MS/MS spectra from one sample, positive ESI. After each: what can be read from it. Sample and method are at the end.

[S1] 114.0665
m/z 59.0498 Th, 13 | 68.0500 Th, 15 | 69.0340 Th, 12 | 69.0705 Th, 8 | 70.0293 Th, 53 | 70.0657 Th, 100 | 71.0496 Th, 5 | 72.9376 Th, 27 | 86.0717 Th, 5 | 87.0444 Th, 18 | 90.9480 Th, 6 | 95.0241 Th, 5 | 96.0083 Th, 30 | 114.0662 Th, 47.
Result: Ion formula probably C4H8N3O+. RT 117 s.

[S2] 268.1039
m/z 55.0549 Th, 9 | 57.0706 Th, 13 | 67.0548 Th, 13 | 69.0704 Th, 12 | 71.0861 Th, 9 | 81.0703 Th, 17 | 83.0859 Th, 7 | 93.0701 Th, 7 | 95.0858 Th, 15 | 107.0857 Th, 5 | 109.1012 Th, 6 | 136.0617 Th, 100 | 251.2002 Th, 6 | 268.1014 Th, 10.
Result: Tentatively Adenosine, Nc1ncnc2c1ncn2C1OC(CO)C(O)C1O or a related isomer (C10H13N5O4, [M+H]+). RT 116 s.
Candidates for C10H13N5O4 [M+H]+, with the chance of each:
  15% Adenosine, Nc1ncnc2c1ncn2C1OC(CO)C(O)C1O
  85% none of these
Peak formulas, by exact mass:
  55.0549 C4H7+
  57.0706 C4H9+
  67.0548 C5H7+
  69.0704 C5H9+
  71.0861 C5H11+
  81.0703 C6H9+
  83.0859 C6H11+
  93.0701 C7H9+
  95.0858 C7H11+
  136.0617 C5H6N5+
  268.1014 C10H14N5O4+ (precursor)

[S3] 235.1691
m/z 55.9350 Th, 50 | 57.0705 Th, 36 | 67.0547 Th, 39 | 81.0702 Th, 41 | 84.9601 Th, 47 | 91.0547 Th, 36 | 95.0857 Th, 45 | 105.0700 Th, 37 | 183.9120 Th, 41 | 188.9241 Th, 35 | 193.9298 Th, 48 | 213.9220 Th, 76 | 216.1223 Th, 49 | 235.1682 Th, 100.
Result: By mass alone: 105.0700 C8H9+, 95.0857 C7H11+, 91.0547 C7H7+, 81.0702 C6H9+, 67.0547 C5H7+, 57.0705 C4H9+. RT 114 s.

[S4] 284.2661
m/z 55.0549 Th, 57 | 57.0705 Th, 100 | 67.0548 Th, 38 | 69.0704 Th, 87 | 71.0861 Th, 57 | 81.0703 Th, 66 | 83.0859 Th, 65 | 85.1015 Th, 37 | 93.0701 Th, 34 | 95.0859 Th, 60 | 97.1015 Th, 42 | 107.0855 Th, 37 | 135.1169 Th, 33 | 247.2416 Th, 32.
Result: Tentatively the lipid FA 18:1 (C18H34O2, [M+H]+). The selected precursor is its M+1 isotope peak. RT 117 s.

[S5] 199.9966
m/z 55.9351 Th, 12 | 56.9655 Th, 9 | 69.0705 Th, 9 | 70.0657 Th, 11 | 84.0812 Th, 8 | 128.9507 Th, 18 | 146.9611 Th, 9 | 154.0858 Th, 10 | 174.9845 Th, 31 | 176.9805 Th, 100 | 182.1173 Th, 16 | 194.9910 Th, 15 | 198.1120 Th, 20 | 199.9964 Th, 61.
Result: Probably not a sample metabolite as such: iron adduct ion, FeC2H9N4O2Na+. RT 114 s.

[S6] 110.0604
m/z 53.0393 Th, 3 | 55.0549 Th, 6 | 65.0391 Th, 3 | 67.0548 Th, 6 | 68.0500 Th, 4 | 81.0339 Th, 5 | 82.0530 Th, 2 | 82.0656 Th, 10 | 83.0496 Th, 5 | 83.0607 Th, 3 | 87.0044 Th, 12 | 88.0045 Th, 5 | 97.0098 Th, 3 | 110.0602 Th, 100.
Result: C6H8NO+; most likely C6H7NO as [M+H]+. No structure assigned. This scan alone may not settle the call. RT 115 s.
Candidates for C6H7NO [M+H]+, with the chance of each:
  5% 2-aminophenol, Nc1ccccc1O
  4% 2-methyl-4-oxopent-2-enenitrile, CC(=O)C=C(C)C#N
  3% 3-oxocyclopentanecarbonitrile, N#CC1CCC(=O)C1
  88% none of these
Peak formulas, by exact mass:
  53.0393 C4H5+ loss of C2H3NO
  55.0549 C4H7+ loss of C2HNO
  65.0391 C5H5+ loss of CH3NO
  67.0548 C5H7+ loss of HNCO
  68.0500 C4H6N+ loss of C2H2O
  81.0339 C5H5O+ loss of CH3N
  82.0656 C5H8N+ loss of CO
  83.0496 C5H7O+ loss of HCN
  110.0602 C6H8NO+ (precursor)

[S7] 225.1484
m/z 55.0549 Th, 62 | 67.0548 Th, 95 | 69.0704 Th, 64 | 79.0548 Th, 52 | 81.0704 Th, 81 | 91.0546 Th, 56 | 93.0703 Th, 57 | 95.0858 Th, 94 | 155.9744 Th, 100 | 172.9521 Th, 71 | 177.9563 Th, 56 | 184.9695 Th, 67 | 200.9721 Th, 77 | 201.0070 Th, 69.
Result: By mass alone: 95.0858 C7H11+, 93.0703 C7H9+, 91.0546 C7H7+, 81.0704 C6H9+, 79.0548 C6H7+, 69.0704 C5H9+, 67.0548 C5H7+, 55.0549 C4H7+. RT 116 s.

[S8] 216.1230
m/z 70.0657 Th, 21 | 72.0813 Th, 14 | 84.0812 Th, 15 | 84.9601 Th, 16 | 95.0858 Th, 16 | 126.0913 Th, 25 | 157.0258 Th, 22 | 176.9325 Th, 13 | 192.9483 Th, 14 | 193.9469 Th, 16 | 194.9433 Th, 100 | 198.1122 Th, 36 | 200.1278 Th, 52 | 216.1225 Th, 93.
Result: Ion formula probably C10H18NO4+. RT 114 s.

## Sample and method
Mass spectrometer: Q Exactive Plus
Study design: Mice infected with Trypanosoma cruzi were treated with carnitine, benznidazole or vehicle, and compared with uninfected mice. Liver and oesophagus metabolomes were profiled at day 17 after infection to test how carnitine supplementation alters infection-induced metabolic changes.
This injection: run type: blank; method: C8 column, positive mode, Q Exactive Plus
Project: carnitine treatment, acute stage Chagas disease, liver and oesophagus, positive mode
